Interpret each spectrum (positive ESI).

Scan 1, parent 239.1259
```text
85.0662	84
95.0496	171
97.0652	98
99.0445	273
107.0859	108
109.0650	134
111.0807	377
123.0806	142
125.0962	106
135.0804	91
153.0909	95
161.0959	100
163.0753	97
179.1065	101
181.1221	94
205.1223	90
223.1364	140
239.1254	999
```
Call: Best ion formula, uncertain: C11H20NaO4+. This ion alone may not settle the call. Confidence 0.81. RT = 132 s.
Peaks: 239.1254: C11H20NaO4+ precursor | 181.1221: C11H17O2+ (loss of H3NaO2) | 179.1065: C11H15O2+ (loss of H5NaO2) | 161.0959: C11H13O+ (loss of H7NaO3) | 153.0909: C9H13O2+ (loss of C2H7NaO2) | 135.0804: C9H11O+ | 125.0962: C8H13O+ | 111.0807: C7H11O+ | 109.0650: C7H9O+ | 107.0859: C8H11+ | 99.0445: C5H7O2+ | 97.0652: C6H9O+ | 95.0496: C6H7O+

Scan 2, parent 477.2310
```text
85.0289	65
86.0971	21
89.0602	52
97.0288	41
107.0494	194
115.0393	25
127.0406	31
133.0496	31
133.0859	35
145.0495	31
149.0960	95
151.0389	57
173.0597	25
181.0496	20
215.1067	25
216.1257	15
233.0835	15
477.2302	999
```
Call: Low-mass fragments fit 133.0859 C6H13O3+, 115.0393 C5H7O3+, 107.0494 C7H7O+, 97.0288 C5H5O2+, 89.0602 C4H9O2+, 86.0971 C5H12N+, 85.0289 C4H5O2+. Possible markers: 133.0859 (polyethylene glycol unit), 89.0602 (polyethylene glycol unit). Formula: undetermined. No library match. RT = 127 s

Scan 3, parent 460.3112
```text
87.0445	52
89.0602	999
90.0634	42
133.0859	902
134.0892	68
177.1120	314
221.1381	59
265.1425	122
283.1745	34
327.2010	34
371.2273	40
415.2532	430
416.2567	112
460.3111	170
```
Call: [M+NH4]+ of C20H42O10; best candidate, uncertain: PEG-10EO, CCOCCOCCOCCOCCOCCOCCOCCOCCOCCO. Class: Organooxygen compounds. Confidence 0.55. RT = 129 s.
Peaks: 460.3111: C20H46NO10+ precursor | 415.2532: C18H39O10+ (loss of C2H7N) | 371.2273: C16H35O9+ (loss of C4H11NO) | 221.1381: C10H21O5+ | 177.1120: C8H17O4+ | 133.0859: C6H13O3+ | 89.0602: C4H9O2+ | 87.0445: C4H7O2+
Structure candidates for C20H42O10 [M+NH4]+, most likely first: PEG-10EO, CCOCCOCCOCCOCCOCCOCCOCCOCCOCCO, p=0.55 | something else, p=0.45

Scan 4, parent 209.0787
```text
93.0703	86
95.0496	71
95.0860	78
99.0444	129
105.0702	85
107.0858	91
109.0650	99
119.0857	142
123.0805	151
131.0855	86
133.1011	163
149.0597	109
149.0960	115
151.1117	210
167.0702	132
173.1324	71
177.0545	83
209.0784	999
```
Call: Low-mass fragments fit 109.0650 C7H9O+, 107.0858 C8H11+, 99.0444 C5H7O2+, 95.0860 C7H11+, 95.0496 C6H7O+, 93.0703 C7H9+. Formula: undetermined. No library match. RT = 125 s

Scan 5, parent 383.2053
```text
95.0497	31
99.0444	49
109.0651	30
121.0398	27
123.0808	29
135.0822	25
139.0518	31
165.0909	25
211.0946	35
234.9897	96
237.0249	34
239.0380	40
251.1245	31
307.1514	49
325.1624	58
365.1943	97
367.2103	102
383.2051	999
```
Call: Neutral losses: H2O to 365.1943. Low-mass fragments fit 109.0651 C7H9O+, 99.0444 C5H7O2+, 95.0497 C6H7O+. Formula: undetermined. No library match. RT = 133 s

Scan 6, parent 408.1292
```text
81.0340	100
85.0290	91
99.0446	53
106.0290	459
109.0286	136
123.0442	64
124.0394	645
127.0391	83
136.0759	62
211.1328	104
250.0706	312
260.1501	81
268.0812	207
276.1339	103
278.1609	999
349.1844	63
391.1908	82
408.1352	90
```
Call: C19H22NO9+; most likely C19H21NO9 as [M+H]+. No structure assigned. Class: Organooxygen compounds. Confidence 0.94. RT = 126 s.
Peaks: 268.0812: C12H14NO6+ | 250.0706: C12H12NO5+ | 136.0759: C8H10NO+ | 127.0391: C6H7O3+ | 124.0394: C6H6NO2+ | 123.0442: C7H7O2+ | 109.0286: C6H5O2+ | 106.0290: C6H4NO+ | 99.0446: C5H7O2+ | 85.0290: C4H5O2+ | 81.0340: C5H5O+
Structure candidates for C19H21NO9 [M+H]+, most likely first: COc1cc(O)ccc1OC1OC(COC(=O)c2cccnc2)C(O)C(O)C1O (in silico), p=0.07 | COc1cc(OC2OC(COC(=O)c3cccnc3)C(O)C(O)C2O)ccc1O (in silico), p=0.03 | something else, p=0.90

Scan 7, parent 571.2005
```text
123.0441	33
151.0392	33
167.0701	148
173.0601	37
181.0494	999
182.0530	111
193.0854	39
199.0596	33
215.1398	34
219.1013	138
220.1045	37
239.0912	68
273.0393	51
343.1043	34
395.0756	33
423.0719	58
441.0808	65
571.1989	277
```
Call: C26H35O14+; most likely C26H34O14 as [M+H]+. No structure assigned. Confidence 0.85. RT = 134 s.
Peaks: 571.1989: C26H35O14+ precursor | 273.0393: C14H9O6+ | 239.0912: C12H15O5+ | 219.1013: C13H15O3+ | 181.0494: C9H9O4+ | 167.0701: C9H11O3+

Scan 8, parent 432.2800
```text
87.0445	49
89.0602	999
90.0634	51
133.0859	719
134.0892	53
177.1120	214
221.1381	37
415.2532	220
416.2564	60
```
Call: Likely Nonaethylene glycol, OCCOCCOCCOCCOCCOCCOCCOCCOCCO (C18H38O10, [M+NH4]+). Class: Organooxygen compounds. Confidence 0.88. RT = 129 s.
Peaks: 415.2532: C18H39O10+ (loss of NH3) | 177.1120: C8H17O4+ from *CCOCCOCCOCCO | 133.0859: C6H13O3+ from *CCOCCOCCO | 89.0602: C4H9O2+ from *CCOCCO | 87.0445: C4H7O2+
Structure candidates for C18H38O10 [M+NH4]+, most likely first: Nonaethylene glycol, OCCOCCOCCOCCOCCOCCOCCOCCOCCO, p=0.88 | something else, p=0.12

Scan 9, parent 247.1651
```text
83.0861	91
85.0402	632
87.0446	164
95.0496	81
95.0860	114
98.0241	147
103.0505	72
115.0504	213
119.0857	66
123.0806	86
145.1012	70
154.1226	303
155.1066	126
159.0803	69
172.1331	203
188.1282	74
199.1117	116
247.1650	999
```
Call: Neutral losses: C2H5NO2 to 172.1331. Low-mass fragments fit 115.0504 C4H7N2O2+, 103.0505 C3H7N2O2+, 95.0860 C7H11+, 87.0446 C4H7O2+, 85.0402 C3H5N2O+, 83.0861 C6H11+. Tentative formulas, best first: C11H23N2O4+, score 0.45. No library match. RT = 131 s

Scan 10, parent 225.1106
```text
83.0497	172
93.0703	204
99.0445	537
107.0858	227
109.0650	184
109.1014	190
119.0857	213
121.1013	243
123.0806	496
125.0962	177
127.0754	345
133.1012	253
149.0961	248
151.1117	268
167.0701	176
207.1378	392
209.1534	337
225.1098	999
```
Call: Best ion formula, uncertain: C10H18NaO4+. The call may need more than this one scan. Confidence 0.63. RT = 132 s.
Peaks: 225.1098: C10H18NaO4+ precursor | 151.1117: C10H15O+ (loss of H3NaO3) | 149.0961: C10H13O+ (loss of H5NaO3) | 133.1012: C10H13+ (loss of H5NaO4) | 127.0754: C7H11O2+ (loss of C3H7NaO2) | 125.0962: C8H13O+ | 121.1013: C9H13+ | 119.0857: C9H11+ | 109.1014: C8H13+ | 109.0650: C7H9O+ | 107.0858: C8H11+ | 99.0445: C5H7O2+ | 93.0703: C7H9+ | 83.0497: C5H7O+

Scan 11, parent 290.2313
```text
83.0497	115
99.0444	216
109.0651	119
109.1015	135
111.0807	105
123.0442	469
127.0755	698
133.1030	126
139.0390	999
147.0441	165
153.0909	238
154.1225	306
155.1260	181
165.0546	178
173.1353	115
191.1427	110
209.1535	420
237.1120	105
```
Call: Best ion formula, uncertain: C15H32NO4+. A better scan would help confirm this. Confidence 0.73. RT = 132 s.
Peaks: 209.1535: C13H21O2+ (loss of C2H11NO2) | 191.1427: C13H19O+ (loss of C2H13NO3) | 154.1225: C9H16NO+ | 153.0909: C9H13O2+ | 127.0755: C7H11O2+ | 123.0442: C7H7O2+ | 111.0807: C7H11O+ | 109.1015: C8H13+ | 109.0651: C7H9O+ | 99.0444: C5H7O2+ | 83.0497: C5H7O+

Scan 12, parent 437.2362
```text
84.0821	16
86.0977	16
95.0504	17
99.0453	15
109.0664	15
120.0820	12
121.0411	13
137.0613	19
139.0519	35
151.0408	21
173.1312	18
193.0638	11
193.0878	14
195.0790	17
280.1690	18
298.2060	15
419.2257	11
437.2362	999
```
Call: Neutral losses: H2O to 419.2257. Formula: undetermined. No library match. RT = 134 s

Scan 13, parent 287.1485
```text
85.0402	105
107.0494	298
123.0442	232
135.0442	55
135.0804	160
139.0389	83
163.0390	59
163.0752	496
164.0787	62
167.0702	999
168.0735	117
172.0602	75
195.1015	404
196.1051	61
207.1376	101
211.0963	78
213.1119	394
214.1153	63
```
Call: C14H23O6+; most likely C14H22O6 as [M+H]+. No structure assigned. Confidence 0.88. RT = 125 s.
Peaks: 213.1119: C11H17O4+ (loss of C3H6O2) | 211.0963: C11H15O4+ (loss of C3H8O2) | 207.1376: C13H19O2+ (loss of CH4O4) | 195.1015: C11H15O3+ (loss of C3H8O3) | 167.0702: C9H11O3+ | 139.0389: C7H7O3+ | 135.0804: C9H11O+ | 135.0442: C8H7O2+ | 123.0442: C7H7O2+ | 107.0494: C7H7O+
Structure candidates for C14H22O6 [M+H]+, most likely first: COc1cc(CCCO)cc(OC)c1OC(CO)CO, p=0.14 | something else, p=0.86

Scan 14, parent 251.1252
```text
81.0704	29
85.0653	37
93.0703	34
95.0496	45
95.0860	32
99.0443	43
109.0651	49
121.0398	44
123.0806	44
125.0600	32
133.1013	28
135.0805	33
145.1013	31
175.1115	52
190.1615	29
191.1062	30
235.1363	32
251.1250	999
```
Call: C12H20NaO4+; most likely C12H20O4 as [M+Na]+. No structure assigned. Confidence 0.74. RT = 130 s.
Peaks: 251.1250: C12H20NaO4+ precursor | 191.1062: C12H15O2+ (loss of H5NaO2) | 175.1115: C12H15O+ (loss of H5NaO3) | 145.1013: C11H13+ | 135.0805: C9H11O+ | 133.1013: C10H13+ | 125.0600: C7H9O2+ | 109.0651: C7H9O+ | 99.0443: C5H7O2+ | 95.0860: C7H11+ | 95.0496: C6H7O+ | 93.0703: C7H9+ | 85.0653: C5H9O+ | 81.0704: C6H9+

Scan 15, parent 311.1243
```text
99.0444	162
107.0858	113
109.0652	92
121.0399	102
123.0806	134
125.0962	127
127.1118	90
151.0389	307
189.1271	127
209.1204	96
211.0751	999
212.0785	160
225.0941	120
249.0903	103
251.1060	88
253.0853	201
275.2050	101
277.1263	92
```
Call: Low-mass fragments fit 127.1118 C8H15O+, 125.0962 C8H13O+, 109.0652 C7H9O+, 107.0858 C8H11+, 99.0444 C5H7O2+. Formula: undetermined. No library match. RT = 131 s

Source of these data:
Listed for the study as a whole: Homo sapiens, environmental samples
Acquired on: Orbitrap (Q-Exactive)
Study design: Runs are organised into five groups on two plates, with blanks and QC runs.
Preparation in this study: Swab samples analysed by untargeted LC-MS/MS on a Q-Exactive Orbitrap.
Sample: material: swab
Accession: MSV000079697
